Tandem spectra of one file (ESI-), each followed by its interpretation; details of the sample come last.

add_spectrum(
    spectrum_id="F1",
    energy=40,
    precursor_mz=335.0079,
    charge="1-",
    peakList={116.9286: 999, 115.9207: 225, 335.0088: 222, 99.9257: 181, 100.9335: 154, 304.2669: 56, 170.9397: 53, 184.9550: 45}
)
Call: Reads as inorganic or metal-containing ion. (p = 0.80). Elutes at 253 s.

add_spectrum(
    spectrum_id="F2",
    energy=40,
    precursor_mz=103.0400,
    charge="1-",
    peakList={59.0136: (999, "C2H3O2- (loss of C2H4O)"), 73.0298: (465, "C3H5O2- (loss of CH2O)"), 103.0402: (246, "precursor"), 54.8077: 93, 77.3984: 90, 62.8675: 85}
)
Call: The ion is C4H7O3-. (p = 0.99). Elutes at 246 s.

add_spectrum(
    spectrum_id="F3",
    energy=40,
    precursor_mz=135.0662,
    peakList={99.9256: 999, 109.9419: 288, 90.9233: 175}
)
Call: The ion is C5H11O4-. A better scan would help confirm this. The spectrum may be mixed. Elutes at 251 s.

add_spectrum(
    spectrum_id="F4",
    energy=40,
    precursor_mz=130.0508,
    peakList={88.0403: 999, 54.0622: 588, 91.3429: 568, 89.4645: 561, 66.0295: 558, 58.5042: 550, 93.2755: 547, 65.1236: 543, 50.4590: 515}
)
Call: Tentative composition C5H8NO3-. Much of the strong signal is not assigned to this ion. Elutes at 247 s.

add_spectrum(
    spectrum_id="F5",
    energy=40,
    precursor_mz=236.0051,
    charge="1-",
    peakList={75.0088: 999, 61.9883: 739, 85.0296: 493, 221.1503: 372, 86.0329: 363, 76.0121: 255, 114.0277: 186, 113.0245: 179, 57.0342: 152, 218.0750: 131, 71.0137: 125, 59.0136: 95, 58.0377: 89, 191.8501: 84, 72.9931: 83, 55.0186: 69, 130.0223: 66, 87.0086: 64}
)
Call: Formula candidates: C6H6NO9- (59% of fragment height). Under C6H6NO9-: fragments: 87.0086 C3H3O3-, 85.0296 C4H5O2-, 75.0088 C2H3O3-, 72.9931 C2HO3-, 71.0137 C3H3O2-, 59.0136 C2H3O2-, 57.0342 C3H5O-, 55.0186 C3H3O-. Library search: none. The spectrum may be mixed. Elutes at 251 s.

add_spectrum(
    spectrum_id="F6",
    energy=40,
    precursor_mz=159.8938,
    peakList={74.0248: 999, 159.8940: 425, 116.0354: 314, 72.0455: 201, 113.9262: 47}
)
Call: No formula scored well. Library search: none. The spectrum may be mixed. Elutes at 254 s.

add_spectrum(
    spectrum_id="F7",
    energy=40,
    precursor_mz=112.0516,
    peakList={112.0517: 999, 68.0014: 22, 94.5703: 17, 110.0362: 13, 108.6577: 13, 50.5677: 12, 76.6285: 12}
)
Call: C4H6N3O-; most likely C4H7N3O as [M-H]-. No structure assigned. Elutes at 252 s.

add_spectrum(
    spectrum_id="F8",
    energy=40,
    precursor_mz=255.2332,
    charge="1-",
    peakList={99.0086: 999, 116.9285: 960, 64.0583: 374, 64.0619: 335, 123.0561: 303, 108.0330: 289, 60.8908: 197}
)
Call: Tentative composition C16H31O2-. Possibly formed in the source. Much of the strong signal is not assigned to this ion. Elutes at 252 s.

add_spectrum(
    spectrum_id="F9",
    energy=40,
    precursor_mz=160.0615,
    peakList={74.0248: (999, "C2H4NO2- glycinate"), 116.0353: (322, "C4H6NO3- (loss of C2H4O)"), 72.0455: (174, "C3H6NO- (loss of C3H4O3)"), 160.0617: (73, "precursor")}
)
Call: Likely N-acetyl-threonine, CC(=O)NC(C(=O)O)C(C)O (C6H11NO4, [M-H]-). Class: Carboxylic acids and derivatives. (p = 0.82). Elutes at 248 s.
Candidates for C6H11NO4 [M-H]-, with the chance of each: 0.82 N-acetyl-threonine, CC(=O)NC(C(=O)O)C(C)O; 0.18 something else

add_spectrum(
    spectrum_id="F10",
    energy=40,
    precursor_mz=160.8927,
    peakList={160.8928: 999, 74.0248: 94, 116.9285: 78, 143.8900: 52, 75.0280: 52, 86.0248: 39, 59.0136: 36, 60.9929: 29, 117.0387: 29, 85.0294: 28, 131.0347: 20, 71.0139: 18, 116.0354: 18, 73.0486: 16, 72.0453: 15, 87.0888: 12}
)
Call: No formula scored well. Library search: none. Elutes at 250 s.

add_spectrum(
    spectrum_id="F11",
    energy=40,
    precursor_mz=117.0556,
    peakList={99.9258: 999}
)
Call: Tentative composition C5H9O3-. The spectrum may be mixed. Elutes at 249 s.

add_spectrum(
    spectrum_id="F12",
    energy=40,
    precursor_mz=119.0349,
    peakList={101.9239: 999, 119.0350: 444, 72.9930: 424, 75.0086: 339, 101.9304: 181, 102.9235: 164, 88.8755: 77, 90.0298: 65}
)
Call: Reads as inorganic or metal-containing ion. (p = 0.80). Elutes at 248 s.

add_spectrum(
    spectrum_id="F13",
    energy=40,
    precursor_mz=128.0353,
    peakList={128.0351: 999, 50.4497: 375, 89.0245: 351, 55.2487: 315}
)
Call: The ion is C5H6NO3-. Possibly formed in the source. Elutes at 249 s.

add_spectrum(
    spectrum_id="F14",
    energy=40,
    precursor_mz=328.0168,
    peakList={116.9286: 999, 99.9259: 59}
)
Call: Reads as inorganic or metal-containing ion. (p = 0.65). Elutes at 251 s.

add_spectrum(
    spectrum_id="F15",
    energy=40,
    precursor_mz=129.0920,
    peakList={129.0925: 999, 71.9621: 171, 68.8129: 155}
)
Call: Tentative composition C7H13O2-. A better scan would help confirm this. The spectrum may be mixed. Elutes at 246 s.

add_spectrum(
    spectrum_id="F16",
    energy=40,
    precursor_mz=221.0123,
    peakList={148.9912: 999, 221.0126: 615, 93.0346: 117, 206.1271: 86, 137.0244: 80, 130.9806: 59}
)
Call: Formula candidates: C7H9O6S- (72% of fragment height); C10H6ClN2O2- (53% of fragment height). Top candidate: [M-H]- of C7H10O6S. Under C7H9O6S-: fragments: 148.9912 C4H5O4S-, 137.0244 C7H5O3-, 130.9806 C4H3O3S-, 93.0346 C6H5O-. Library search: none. Elutes at 244 s.

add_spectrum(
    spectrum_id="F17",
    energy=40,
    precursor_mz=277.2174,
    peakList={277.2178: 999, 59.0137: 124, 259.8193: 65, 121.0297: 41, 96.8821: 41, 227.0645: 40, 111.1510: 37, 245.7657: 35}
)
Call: C18H29O2-; most likely C18H30O2 as [M-H]-. No structure assigned. Elutes at 245 s.

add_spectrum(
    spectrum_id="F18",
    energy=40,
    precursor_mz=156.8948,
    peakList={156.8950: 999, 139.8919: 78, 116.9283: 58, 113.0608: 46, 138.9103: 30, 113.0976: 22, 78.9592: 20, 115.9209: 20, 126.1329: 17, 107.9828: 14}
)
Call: Reads as inorganic or metal-containing ion. (p = 0.80) The spectrum may be mixed. Elutes at 250 s.

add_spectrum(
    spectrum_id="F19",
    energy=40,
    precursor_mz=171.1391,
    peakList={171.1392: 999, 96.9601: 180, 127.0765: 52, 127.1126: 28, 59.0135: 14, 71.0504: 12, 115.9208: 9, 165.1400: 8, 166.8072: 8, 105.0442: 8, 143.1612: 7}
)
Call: C10H19O2-; most likely C10H20O2 as [M-H]-. No structure assigned. Elutes at 256 s.

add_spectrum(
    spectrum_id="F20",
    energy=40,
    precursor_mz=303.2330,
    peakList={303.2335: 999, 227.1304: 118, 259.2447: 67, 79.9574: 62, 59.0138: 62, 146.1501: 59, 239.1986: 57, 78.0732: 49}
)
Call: Tentative composition C20H31O2-. A better scan would help confirm this. Elutes at 251 s.

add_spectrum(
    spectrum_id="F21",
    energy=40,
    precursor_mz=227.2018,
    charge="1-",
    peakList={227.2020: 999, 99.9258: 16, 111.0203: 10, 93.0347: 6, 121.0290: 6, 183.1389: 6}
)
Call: C14H27O2-; most likely C14H28O2 as [M-H]-. No structure assigned. Elutes at 249 s.

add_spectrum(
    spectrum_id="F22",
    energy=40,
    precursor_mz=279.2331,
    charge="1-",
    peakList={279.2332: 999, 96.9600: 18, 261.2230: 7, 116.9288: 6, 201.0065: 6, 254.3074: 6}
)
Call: C18H31O2-; most likely C18H32O2 as [M-H]-. No structure assigned. Elutes at 247 s.

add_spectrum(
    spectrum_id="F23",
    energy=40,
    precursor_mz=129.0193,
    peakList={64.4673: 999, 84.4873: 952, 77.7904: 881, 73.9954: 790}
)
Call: Tentative composition C5H5O4-. A better scan would help confirm this. Elutes at 248 s.

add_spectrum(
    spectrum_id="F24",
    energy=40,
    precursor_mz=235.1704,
    peakList={75.0087: 999, 85.0295: (734, "C4H5O2-"), 113.0244: 267, 57.0344: (202, "C3H5O-"), 220.1469: (166, "C14H20O2-•"), 59.0137: (114, "C2H3O2-"), 71.0140: (111, "C3H3O2-"), 217.0719: 108, 95.0139: (104, "C5H3O2-"), 72.9932: 96, 55.0187: (78, "C3H3O-"), 87.0086: 67, 129.0190: 61, 175.0609: 60, 157.0143: 50, 83.0136: (49, "C4H3O2-")}
)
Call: C15H23O2-; most likely C15H24O2 as [M-H]-. No structure assigned. (p = 0.96) The spectrum may be mixed. Elutes at 246 s.
Candidates for C15H24O2 [M-H]-, with the chance of each: 0.14 2,6-di-tert-butyl-4-methoxyphenol, COc1cc(C(C)(C)C)c(O)c(C(C)(C)C)c1; 0.11 2,5-Di-tert-butyl-4-methoxyphenol, COc1cc(C(C)(C)C)c(O)cc1C(C)(C)C; 0.75 something else

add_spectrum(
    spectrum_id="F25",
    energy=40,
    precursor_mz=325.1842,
    peakList={325.1850: (999, "precursor"), 183.0121: (334, "C8H7O3S-"), 184.0203: 33, 197.0284: (32, "C9H9O3S-"), 170.0040: 22, 226.9597: 22, 212.1084: 21, 205.9939: 16, 66.0629: 16, 186.9859: 16}
)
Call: [M-H]- of C18H30O3S; a weak lead is 4-dodecan-6-ylbenzenesulfonic acid, CCCCCCC(CCCCC)c1ccc(S(=O)(=O)O)cc1 or something close to it. Class: Benzene and substituted derivatives. (p = 0.51). Elutes at 253 s.
Candidates for C18H30O3S [M-H]-, with the chance of each: 0.30 4-dodecan-3-ylbenzenesulfonic acid, CCCCCCCCCC(CC)c1ccc(S(=O)(=O)O)cc1; 0.09 4-dodecan-2-ylbenzenesulfonic acid, CCCCCCCCCCC(C)c1ccc(S(=O)(=O)O)cc1; 0.03 4-dodecan-6-ylbenzenesulfonic acid, CCCCCCC(CCCCC)c1ccc(S(=O)(=O)O)cc1; 0.03 4-(4,6,8-trimethylnonan-3-yl)benzenesulfonic acid, CCC(c1ccc(S(=O)(=O)O)cc1)C(C)CC(C)CC(C)C; 0.55 something else

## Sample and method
MS platform: Thermo Q Exactive HF-X Orbitrap
Sample: run type: pooled QC; method: negative ion data-dependent MS/MS; chromatography: HILIC; SeQuant ZIC- pHILIC (150 x 2.1mm,5um); material: Blood (serum)
Study: Aromatic Microbial Metabolite Hippuric Acid Potentiates Pro-Inflammatory Responses in Macrophages through TLR-MyD88 Signaling and Lipid Remodeling - Non-targeted metabolomics of C57BL/6 mice infected with Escherichia coli
